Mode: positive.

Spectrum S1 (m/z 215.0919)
(81.034, 25%) C5H5O+
(84.045, 39%)
(87.045, 46%) C4H7O2+
(109.065, 18%) C7H9O+
(137.060, 21%) C8H9O2+ (C2H6O3 lost)
(151.076, 36%) C9H11O2+ (CH2O2 + H2O lost)
(155.071, 100%) C8H11O3+ (C2H4O2 lost)
(156.065, 93%)
(158.061, 50%)
(197.081, 30%) C10H13O4+ (H2O lost)
What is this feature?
Best ion formula, uncertain: C10H15O5+. (p = 0.65). Retention time: 239 s.

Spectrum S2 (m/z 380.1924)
(110.072, 55%)
(112.051, 54%)
(137.060, 68%) C8H9O2+
(148.113, 29%) C10H14N+
(154.123, 71%) C9H16NO+
(156.077, 31%)
(172.134, 44%) C9H18NO2+
(248.104, 32%)
(362.182, 53%) C16H28NO8+ (H2O lost)
(380.191, 100%) precursor
Identity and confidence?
Best ion formula, uncertain: C16H30NO9+. (p = 0.65). Retention time: 235 s.

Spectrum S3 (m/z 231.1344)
(57.071, 14%) C4H9+
(83.061, 12%) C4H7N2+
(84.045, 38%) C4H6NO+
(85.066, 10%) C5H9O+
(86.097, 36%) C5H12N+
(126.067, 19%)
(129.066, 31%) C5H9N2O2+
(130.050, 100%) C5H8NO3+
(147.077, 42%) C5H11N2O3+ (C5H8O lost)
(186.059, 11%)
Annotation?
[M+H]+ of C10H18N2O4; a weak lead is valerylglutamine, CCCCC(=O)NC(CCC(N)=O)C(=O)O or something close to it. Likely class: Carboxylic acids and derivatives. (p = 0.58). Retention time: 243 s.
Chance of each structure for C10H18N2O4 [M+H]+: 8% valerylglutamine, CCCCC(=O)NC(CCC(N)=O)C(=O)O; 4% isovalerylglutamine, CC(C)CC(=O)NC(CCC(N)=O)C(=O)O; 88% none of these

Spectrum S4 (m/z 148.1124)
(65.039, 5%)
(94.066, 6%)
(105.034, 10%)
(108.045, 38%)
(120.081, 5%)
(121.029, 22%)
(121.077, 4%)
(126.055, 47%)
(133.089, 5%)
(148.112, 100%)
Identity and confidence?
Best ion formula, uncertain: C10H14N+. Much of the strong signal is not assigned to this ion. Retention time: 237 s.

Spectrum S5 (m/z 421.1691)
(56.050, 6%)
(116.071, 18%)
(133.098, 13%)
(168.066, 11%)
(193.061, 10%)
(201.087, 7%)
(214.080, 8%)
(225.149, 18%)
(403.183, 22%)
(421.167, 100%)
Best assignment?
Fragments with one fitting formula: 133.098 C5H13N2O2+, 116.071 C5H10NO2+. Retention time: 244 s.

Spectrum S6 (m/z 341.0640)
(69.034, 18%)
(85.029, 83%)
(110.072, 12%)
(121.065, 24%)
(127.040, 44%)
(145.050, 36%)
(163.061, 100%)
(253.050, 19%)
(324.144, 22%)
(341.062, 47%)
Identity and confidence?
Fragments with one fitting formula: 163.061 C6H11O5+, 127.040 C6H7O3+, 121.065 C8H9O+, 110.072 C5H8N3+, 85.029 C4H5O2+, 69.034 C4H5O+. Often a marker: 163.061 (hexose oxonium); isomers are possible. Ranked ion formulas (unconfirmed): C16H14NaO7+ (score 0.41, explains 72%). Retention time: 240 s.

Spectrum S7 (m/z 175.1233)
(80.050, 9%) C5H6N+ (C6H9N lost)
(81.034, 10%)
(94.066, 10%) C6H8N+ (C5H7N lost)
(120.081, 4%) C8H10N+ (C3H5N lost)
(143.073, 4%)
(148.076, 6%)
(148.112, 45%) C10H14N+ (HCN lost)
(149.116, 6%)
(158.097, 18%) C11H12N+ (NH3 lost)
(175.124, 100%) precursor
Best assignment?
Likely formula C11H14N2 ([M+H]+, ion C11H15N2+). (p = 0.77). Retention time: 234 s.

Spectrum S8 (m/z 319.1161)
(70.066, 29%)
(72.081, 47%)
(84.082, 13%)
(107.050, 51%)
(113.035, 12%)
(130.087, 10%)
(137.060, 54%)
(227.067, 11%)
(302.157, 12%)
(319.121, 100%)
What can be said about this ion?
Fragments with one fitting formula: 130.087 C6H12NO2+, 113.035 C4H5N2O2+, 107.050 C7H7O+, 84.082 C5H10N+, 72.081 C4H10N+, 70.066 C4H8N+. Often a marker: 84.082 (lysine or pipecolate immonium), 70.066 (proline immonium); isomers are possible. Retention time: 232 s.

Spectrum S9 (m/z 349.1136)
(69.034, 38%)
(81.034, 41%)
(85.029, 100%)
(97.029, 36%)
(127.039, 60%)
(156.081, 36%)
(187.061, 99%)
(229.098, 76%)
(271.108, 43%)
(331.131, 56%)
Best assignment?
Losses from the precursor: C6H10O5 to 187.061. Fragments with one fitting formula: 156.081 C11H10N+, 127.039 C6H7O3+, 97.029 C5H5O2+, 85.029 C4H5O2+, 81.034 C5H5O+. Retention time: 245 s.

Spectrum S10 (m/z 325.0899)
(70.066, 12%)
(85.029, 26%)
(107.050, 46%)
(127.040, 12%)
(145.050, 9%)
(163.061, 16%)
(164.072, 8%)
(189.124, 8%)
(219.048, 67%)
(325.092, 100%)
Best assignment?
Fragments with one fitting formula: 163.061 C6H11O5+, 145.050 C6H9O4+, 127.040 C6H7O3+, 107.050 C7H7O+, 85.029 C4H5O2+, 70.066 C4H8N+. Often a marker: 163.061 (hexose oxonium), 70.066 (proline immonium); isomers are possible. Retention time: 239 s.

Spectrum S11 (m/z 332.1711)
(72.082, 75%)
(86.097, 18%)
(98.985, 37%)
(107.050, 100%) C7H7O+
(108.053, 13%)
(110.072, 12%)
(173.045, 13%) C7H9O5+
(174.048, 7%)
(226.071, 50%)
(314.128, 10%)
What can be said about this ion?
Best ion formula, uncertain: C15H26NO7+. This spectrum alone may not be enough to confirm it. (p = 0.69). Retention time: 243 s.

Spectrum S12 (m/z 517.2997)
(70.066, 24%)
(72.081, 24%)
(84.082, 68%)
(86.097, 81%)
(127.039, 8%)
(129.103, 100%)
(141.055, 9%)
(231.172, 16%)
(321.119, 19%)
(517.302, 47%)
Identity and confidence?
Fragments with one fitting formula: 129.103 C6H13N2O+, 86.097 C5H12N+, 84.082 C5H10N+, 72.081 C4H10N+, 70.066 C4H8N+. Often a marker: 86.097 (leucine or isoleucine immonium), 84.082 (lysine or pipecolate immonium), 70.066 (proline immonium); isomers are possible. Retention time: 233 s.

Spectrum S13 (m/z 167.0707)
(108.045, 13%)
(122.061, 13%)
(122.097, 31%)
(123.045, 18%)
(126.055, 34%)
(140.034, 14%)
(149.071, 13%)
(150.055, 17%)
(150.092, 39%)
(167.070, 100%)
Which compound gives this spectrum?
Best ion formula, uncertain: C9H11O3+. A better scan would help confirm this. Much of the strong signal is not assigned to this ion. Retention time: 243 s.

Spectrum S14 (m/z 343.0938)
(70.066, 13%) C4H8N+
(85.029, 3%) C4H5O2+
(86.097, 9%) C5H12N+
(116.071, 7%) C5H10NO2+
(200.036, 28%) C6H11NNaO3S+
(228.136, 6%)
(231.098, 5%) C9H15N2O5+
(256.062, 8%) C9H15NNaO4S+ (C3H5NO2 lost)
(301.083, 4%)
(343.095, 100%) precursor
Best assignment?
Likely formula C12H20N2O6S ([M+Na]+, ion C12H20N2NaO6S+). This ion alone may not settle the call. (p = 0.77). Retention time: 244 s.

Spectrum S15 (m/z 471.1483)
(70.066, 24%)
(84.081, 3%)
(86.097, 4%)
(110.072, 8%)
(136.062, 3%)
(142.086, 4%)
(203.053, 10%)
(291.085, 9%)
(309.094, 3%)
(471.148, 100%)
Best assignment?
Losses from the precursor: C6H12O6 to 291.085. Fragments with one fitting formula: 136.062 C5H6N5+, 110.072 C5H8N3+, 86.097 C5H12N+, 84.081 C5H10N+, 70.066 C4H8N+. Often a marker: 110.072 (histidine immonium), 70.066 (proline immonium); isomers are possible. Ranked ion formulas (unconfirmed): C17H23N6O10+ (score 0.16, explains 80%). Retention time: 236 s.

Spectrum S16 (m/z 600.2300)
(107.050, 100%) C7H7O+
(108.081, 73%) C7H10N+
(136.076, 23%) C8H10NO+
(152.071, 97%) C8H10NO2+
(170.082, 38%) C8H12NO3+
(314.125, 47%) C14H20NO7+
(332.134, 43%)
(494.188, 91%)
(495.193, 29%)
(600.229, 90%) precursor
What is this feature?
Best ion formula, uncertain: C27H38NO14+. (p = 0.76). Retention time: 235 s.

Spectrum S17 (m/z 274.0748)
(109.029, 9%) C6H5O2+
(123.045, 8%) C7H7O2+
(137.060, 5%) C8H9O2+
(150.038, 6%) C8H8NS+
(152.057, 16%) C4H10NO5+
(155.016, 6%) C7H7O2S+
(178.033, 40%) C9H8NOS+ (C2H8O4 lost)
(224.038, 100%) C10H10NO3S+ (CH6O2 lost)
(225.041, 15%)
(259.084, 5%)
Annotation?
Best ion formula, uncertain: C11H16NO5S+. (p = 0.61). Retention time: 234 s.

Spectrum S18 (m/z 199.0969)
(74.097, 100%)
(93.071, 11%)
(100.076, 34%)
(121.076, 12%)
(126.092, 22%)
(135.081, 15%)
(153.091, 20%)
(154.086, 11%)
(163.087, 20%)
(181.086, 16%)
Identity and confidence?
Likely formula C10H14O4 ([M+H]+, ion C10H15O4+). Much of the strong signal is not assigned to this ion. Retention time: 239 s.

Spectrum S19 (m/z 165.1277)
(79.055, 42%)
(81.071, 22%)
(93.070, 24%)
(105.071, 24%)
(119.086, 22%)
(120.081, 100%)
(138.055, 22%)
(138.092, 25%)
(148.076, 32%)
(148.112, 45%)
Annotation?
Losses from the precursor: C2H6O to 119.086. Fragments with one fitting formula: 120.081 C8H10N+, 119.086 C9H11+, 105.071 C8H9+, 93.070 C7H9+, 81.071 C6H9+, 79.055 C6H7+. Often a marker: 120.081 (phenylalanine immonium); isomers are possible. Retention time: 241 s.

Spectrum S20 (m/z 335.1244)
(107.050, 7%) C7H7O+
(133.053, 9%)
(155.060, 4%) C10H7N2+
(156.069, 10%) C10H8N2+•
(173.071, 100%) C10H9N2O+
(174.075, 11%)
(196.061, 5%) C9H10NO4+
(230.114, 4%)
(318.154, 3%)
(335.125, 36%) precursor
What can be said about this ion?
[M+H]+ of C16H18N2O6; a weak lead is OCC1OC(ON=Cc2ccnc3ccccc23)C(O)C(O)C1O or something close to it. (p = 0.50). Retention time: 237 s.
Chance of each structure for C16H18N2O6 [M+H]+: 28% OCC1OC(ON=Cc2ccnc3ccccc23)C(O)C(O)C1O; 5% OCC1OC(ON=Cc2ccc3ccccc3n2)C(O)C(O)C1O; 67% none of these

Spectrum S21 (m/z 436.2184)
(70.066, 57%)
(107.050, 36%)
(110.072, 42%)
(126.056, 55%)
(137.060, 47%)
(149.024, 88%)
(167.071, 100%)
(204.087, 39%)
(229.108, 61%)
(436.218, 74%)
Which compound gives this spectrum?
Fragments with one fitting formula: 126.056 C6H8NO2+, 110.072 C5H8N3+, 107.050 C7H7O+, 70.066 C4H8N+. Often a marker: 110.072 (histidine immonium), 70.066 (proline immonium); isomers are possible. Retention time: 245 s.

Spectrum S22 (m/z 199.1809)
(74.097, 100%) C4H12N+
(100.076, 33%) C5H10NO+ (C6H13N lost)
(121.076, 12%)
(135.092, 11%)
(137.060, 15%)
(154.086, 12%)
(163.087, 16%)
(165.055, 21%)
(183.066, 19%)
(199.181, 34%) precursor
Which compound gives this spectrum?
Best ion formula, uncertain: C11H23N2O+. (p = 0.60). Retention time: 243 s.

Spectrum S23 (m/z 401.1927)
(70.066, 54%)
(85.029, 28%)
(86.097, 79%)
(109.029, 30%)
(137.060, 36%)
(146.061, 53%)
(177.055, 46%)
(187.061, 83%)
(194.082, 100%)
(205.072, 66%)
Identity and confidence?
Ranked ion formulas (unconfirmed): C18H29N2O8+ (score 0.53, explains 77%). If C18H29N2O8+: fragment formulas: 205.072 C8H13O6+, 194.082 C10H12NO3+, 187.061 C8H11O5+, 177.055 C10H9O3+, 146.061 C9H8NO+, 137.060 C8H9O2+, 109.029 C6H5O2+, 86.097 C5H12N+, 85.029 C4H5O2+, 70.066 C4H8N+. Retention time: 236 s.

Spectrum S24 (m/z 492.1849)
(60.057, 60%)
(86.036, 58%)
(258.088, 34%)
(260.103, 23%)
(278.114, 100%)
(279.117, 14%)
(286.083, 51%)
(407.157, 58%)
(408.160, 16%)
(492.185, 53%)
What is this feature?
No confident match or formula. Retention time: 245 s.

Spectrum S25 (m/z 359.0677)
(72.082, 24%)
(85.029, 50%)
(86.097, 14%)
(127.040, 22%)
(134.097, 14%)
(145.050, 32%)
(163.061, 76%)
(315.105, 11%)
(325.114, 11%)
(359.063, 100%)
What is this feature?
Fragments with one fitting formula: 134.097 C9H12N+, 127.040 C6H7O3+, 86.097 C5H12N+, 85.029 C4H5O2+, 72.082 C4H10N+. Often a marker: 86.097 (leucine or isoleucine immonium); isomers are possible. Ranked ion formulas (unconfirmed): C15H16N2NaO5S+ (score 0.18, explains 77%). Retention time: 245 s.

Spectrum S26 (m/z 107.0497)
(53.040, 5%) C4H5+ (C3H2O lost)
(55.019, 1%) C3H3O+ (C4H4 lost)
(68.014, 1%)
(79.055, 6%) C6H7+ (CO lost)
(80.050, 17%)
(81.034, 4%) C5H5O+ (C2H2 lost)
(95.050, 3%)
(107.050, 100%) precursor
What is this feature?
Ion formula C7H7O+; adduct and structure open. (p = 0.98). Retention time: 246 s.

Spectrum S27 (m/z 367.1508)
(146.061, 64%) C9H8NO+
(156.081, 34%) C11H10N+
(183.092, 37%) C12H11N2+
(188.071, 49%) C11H10NO2+
(229.098, 74%) C13H13N2O2+
(252.073, 100%)
(271.109, 37%) C15H15N2O3+ (C2H8O4 lost)
(331.130, 57%)
(349.141, 82%) C17H21N2O6+ (H2O lost)
(367.150, 45%) precursor
Which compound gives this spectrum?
Best ion formula, uncertain: C17H23N2O7+. (p = 0.83). Retention time: 238 s.

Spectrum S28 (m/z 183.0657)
(95.050, 31%) C6H7O+ (C3H4O3 lost)
(109.077, 31%)
(115.040, 28%) C5H7O3+ (C4H4O lost)
(138.092, 44%)
(141.055, 84%) C7H9O3+ (C2H2O lost)
(147.092, 53%)
(165.055, 37%) C9H9O3+ (H2O lost)
(165.103, 100%)
(166.087, 28%)
(183.066, 62%) precursor
Annotation?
Likely formula C9H10O4 ([M+H]+, ion C9H11O4+). (p = 0.80). Retention time: 242 s.

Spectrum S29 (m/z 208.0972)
(95.050, 38%) C6H7O+
(111.045, 31%) C6H7O2+ (C5H7NO lost)
(121.065, 30%) C8H9O+ (C3H5NO2 lost)
(121.102, 29%) C9H13+ (C2HNO3 lost)
(124.076, 31%) C7H10NO+ (C4H4O2 lost)
(149.060, 29%) C9H9O2+ (C2H5NO lost)
(149.108, 31%)
(191.083, 32%)
(192.102, 46%)
(208.098, 100%) precursor
Best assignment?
Ion formula C11H14NO3+; adduct and structure open. (p = 1.00). Retention time: 242 s.

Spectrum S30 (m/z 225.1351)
(70.066, 30%) C4H8N+
(72.082, 32%) C4H10N+
(80.050, 32%) C5H6N+
(122.097, 100%) C8H12N+
(138.092, 20%) C8H12NO+ (C2H5N3O lost)
(147.092, 20%) C9H11N2+ (CH6N2O2 lost)
(164.119, 21%) C9H14N3+ (CH3NO2 lost)
(181.145, 47%) C9H17N4+ (CO2 lost)
(184.098, 20%)
(225.136, 28%) precursor
Best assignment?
Best ion formula, uncertain: C10H17N4O2+. This spectrum alone may not be enough to confirm it. (p = 0.82). Retention time: 243 s.

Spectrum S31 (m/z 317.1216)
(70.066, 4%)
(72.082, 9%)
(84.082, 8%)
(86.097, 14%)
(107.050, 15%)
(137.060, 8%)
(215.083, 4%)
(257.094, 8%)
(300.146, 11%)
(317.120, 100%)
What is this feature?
Best ion formula, uncertain: C17H18NO5+. What was isolated is the M+1 isotope of that ion. (p = 0.63). Retention time: 238 s.

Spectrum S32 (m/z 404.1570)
(72.082, 9%) C4H10N+
(74.061, 6%) C3H8NO+
(84.081, 5%) C5H10N+
(86.097, 13%) C5H12N+
(107.050, 100%) C7H7O+
(136.062, 29%)
(207.102, 7%) C12H15O3+
(235.072, 18%) C11H11N2O4+
(272.079, 8%) C12H10N5O3+
(404.153, 43%)
Which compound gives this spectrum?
[M+H]+ of C18H21N5O6; a weak lead is OCC1OC(n2cnc3c(NCc4ccc(O)cc4)ncnc32)C(O)C(O)C1O or something close to it. (p = 0.51). Retention time: 239 s.
Chance of each structure for C18H21N5O6 [M+H]+: 35% OCC1OC(n2cnc3c(NCc4ccc(O)cc4)ncnc32)C(O)C(O)C1O; 5% OCC1OC(n2cnc3ncnc(NCc4ccc(O)cc4)c32)C(O)C(O)C1O; 60% none of these

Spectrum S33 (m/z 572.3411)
(70.066, 57%) C4H8N+
(84.081, 15%) C5H10N+
(129.103, 27%) C6H13N2O+
(130.087, 15%) C6H12NO2+
(147.113, 25%) C6H15N2O2+
(155.082, 38%) C7H11N2O2+
(173.129, 14%) C8H17N2O2+
(275.171, 14%)
(372.226, 27%) C16H30N5O5+
(572.341, 100%) precursor
Identity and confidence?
Best ion formula, uncertain: C25H46N7O8+. (p = 0.51). Retention time: 233 s.

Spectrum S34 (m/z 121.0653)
(79.055, 11%) C6H7+ (C2H2O lost)
(80.050, 10%)
(91.055, 28%) C7H7+ (CH2O lost)
(93.045, 8%)
(93.071, 51%) C7H9+ (CO lost)
(94.066, 36%)
(95.050, 11%) C6H7O+ (C2H2 lost)
(103.055, 38%) C8H7+ (H2O lost)
(105.071, 86%)
(121.066, 100%) precursor
What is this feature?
Ion formula C8H9O+; adduct and structure open. (p = 1.00). Retention time: 239 s.

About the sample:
Source: Cyrtopodium glutiniferum
Mass spectrometer: Q Exactive Plus
Preparation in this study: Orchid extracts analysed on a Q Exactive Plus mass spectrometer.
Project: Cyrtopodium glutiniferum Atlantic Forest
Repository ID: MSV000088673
